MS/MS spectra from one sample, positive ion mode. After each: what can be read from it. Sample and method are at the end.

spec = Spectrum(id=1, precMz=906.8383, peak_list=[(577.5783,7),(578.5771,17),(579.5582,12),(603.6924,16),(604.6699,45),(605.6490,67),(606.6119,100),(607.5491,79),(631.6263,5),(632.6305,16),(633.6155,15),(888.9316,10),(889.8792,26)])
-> Tentative composition C57H110NO6+. The selected precursor is its M+2 isotope peak. Eluted at 1726 s.

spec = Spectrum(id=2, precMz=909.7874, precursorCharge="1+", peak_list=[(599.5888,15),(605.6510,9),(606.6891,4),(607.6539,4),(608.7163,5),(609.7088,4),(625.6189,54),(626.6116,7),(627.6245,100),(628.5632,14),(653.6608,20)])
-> Ion formula C57H106NaO6+; adduct and structure open. A better scan would help confirm this. Eluted at 1726 s.

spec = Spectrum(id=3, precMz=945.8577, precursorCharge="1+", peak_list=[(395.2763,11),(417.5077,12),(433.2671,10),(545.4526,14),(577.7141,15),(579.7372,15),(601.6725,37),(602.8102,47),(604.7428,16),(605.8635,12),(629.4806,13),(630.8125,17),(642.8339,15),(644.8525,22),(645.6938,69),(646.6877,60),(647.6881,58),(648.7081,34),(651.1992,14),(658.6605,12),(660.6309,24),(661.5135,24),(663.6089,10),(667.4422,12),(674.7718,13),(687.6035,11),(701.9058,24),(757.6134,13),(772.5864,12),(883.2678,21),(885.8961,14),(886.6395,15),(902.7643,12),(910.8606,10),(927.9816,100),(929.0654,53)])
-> Tentative composition C59H113N2O6+. Another ion of the same compound would help confirm this. Eluted at 1728 s.

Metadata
Organism or sample type: Homo sapiens
Instrument: LTQ Velos ETD
Material: blood plasma
Clinical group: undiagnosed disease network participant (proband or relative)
Method: LC-MS/MS lipidomics positive mode
Dataset: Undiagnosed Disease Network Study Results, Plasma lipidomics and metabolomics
